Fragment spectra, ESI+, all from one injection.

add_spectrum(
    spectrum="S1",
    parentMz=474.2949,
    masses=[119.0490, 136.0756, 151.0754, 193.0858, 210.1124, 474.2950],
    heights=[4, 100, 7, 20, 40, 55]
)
Ranked ion formulas (unconfirmed): C22H46NNaO6P+, score 0.51. The first would be C22H46NO6P as [M+Na]+. Assuming C22H46NNaO6P+: fragment formulas: 210.1124 C11H16NO3+, 193.0858 C11H13O3+, 151.0754 C9H11O2+, 136.0756 C8H10NO+, 119.0490 C8H7O+. Retention time: 502 s.

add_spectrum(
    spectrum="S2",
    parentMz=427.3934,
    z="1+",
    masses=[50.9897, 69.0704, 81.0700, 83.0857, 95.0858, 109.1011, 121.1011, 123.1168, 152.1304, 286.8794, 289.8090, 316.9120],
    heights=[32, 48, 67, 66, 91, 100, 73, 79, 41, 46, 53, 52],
    ion=["", "C5H9+", "C6H9+", "C6H11+", "C7H11+", "C8H13+", "C9H13+", "C9H15+", "", "", "", ""]
)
Ion C30H51O+, likely [M+H]+ of C30H50O; structure open. Confidence 0.80. Retention time: 560 s.
Chance of each structure for C30H50O [M+H]+: obtusifoliol, C=C(CCC(C)C1CCC2(C)C3=C(CCC12C)C1(C)CCC(O)C(C)C1CC3)C(C)C: 0.32 | Citrostadienol, CC=C(CCC(C)C1CCC2C3=CCC4C(C)C(O)CCC4(C)C3CCC21C)C(C)C: 0.17 | Butyrospermol, CC(C)=CCCC(C)C1CCC2(C)C3=CCC4C(C)(C)C(O)CCC4(C)C3CCC12C: 0.08 | CC(C)C(=O)CCC(C)C1CCC2(C)C3=C(CCC12C)C1(C)CCCC(C)(C)C1CC3: 0.04 | lanosterol, CC(C)=CCCC(C)C1CCC2(C)C3=C(CCC12C)C1(C)CCC(O)C(C)(C)C1CC3: 0.03 | something else: 0.36

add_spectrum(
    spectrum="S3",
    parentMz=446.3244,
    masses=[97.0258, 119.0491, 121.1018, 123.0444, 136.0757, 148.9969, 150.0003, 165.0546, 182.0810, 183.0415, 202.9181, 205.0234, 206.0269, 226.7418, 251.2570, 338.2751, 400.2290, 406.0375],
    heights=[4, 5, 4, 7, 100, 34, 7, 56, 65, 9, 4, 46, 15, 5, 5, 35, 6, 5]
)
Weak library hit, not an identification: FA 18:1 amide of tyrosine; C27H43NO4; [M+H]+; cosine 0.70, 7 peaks. Low-mass fragments fit 136.0757 C8H10NO+, 123.0444 C7H7O2+. Possible markers: 136.0757 (tyrosine immonium). Retention time: 454 s.

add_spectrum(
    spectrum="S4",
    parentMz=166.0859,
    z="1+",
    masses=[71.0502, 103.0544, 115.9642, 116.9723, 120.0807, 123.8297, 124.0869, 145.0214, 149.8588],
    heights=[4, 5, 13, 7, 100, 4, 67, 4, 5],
    ion=["", "C8H7+ (CH5NO2 lost)", "", "", "C8H10N+ phenylalanine immonium", "", "", "", ""]
)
Likely Phenylalanine, NC(Cc1ccccc1)C(=O)O (C9H11NO2, [M+H]+). Likely class: Carboxylic acids and derivatives. Confidence 0.87. Retention time: 504 s.
Chance of each structure for C9H11NO2 [M+H]+: Phenylalanine, NC(Cc1ccccc1)C(=O)O: 0.87 | something else: 0.13

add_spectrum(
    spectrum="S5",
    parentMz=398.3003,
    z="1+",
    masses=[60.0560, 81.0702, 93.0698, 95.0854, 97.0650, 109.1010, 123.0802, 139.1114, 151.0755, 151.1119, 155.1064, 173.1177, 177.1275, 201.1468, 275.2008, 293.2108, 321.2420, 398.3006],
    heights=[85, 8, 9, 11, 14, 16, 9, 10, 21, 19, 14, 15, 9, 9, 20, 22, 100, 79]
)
Ranked ion formulas (unconfirmed): C21H40N3O4+, score 0.09. Low-mass fragments fit 173.1177 C9H17O3+, 155.1064 C9H15O2+, 151.1119 C10H15O+, 151.0755 C9H11O2+, 139.1114 C9H15O+, 123.0802 C8H11O+, 109.1010 C8H13+, 97.0650 C6H9O+, 95.0854 C7H11+, 93.0698 C7H9+, 81.0702 C6H9+. Retention time: 308 s.

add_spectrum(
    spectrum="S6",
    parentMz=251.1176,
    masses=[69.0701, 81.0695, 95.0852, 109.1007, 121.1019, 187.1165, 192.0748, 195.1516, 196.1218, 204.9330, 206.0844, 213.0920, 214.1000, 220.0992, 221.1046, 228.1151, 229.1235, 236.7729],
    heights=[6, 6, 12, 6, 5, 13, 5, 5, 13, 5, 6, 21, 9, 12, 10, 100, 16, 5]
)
Low-mass fragments fit 109.1007 C8H13+, 95.0852 C7H11+, 81.0695 C6H9+, 69.0701 C5H9+. Retention time: 431 s.

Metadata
Source given for the study: environmental samples
Mass spectrometer: Q Exactive
Method: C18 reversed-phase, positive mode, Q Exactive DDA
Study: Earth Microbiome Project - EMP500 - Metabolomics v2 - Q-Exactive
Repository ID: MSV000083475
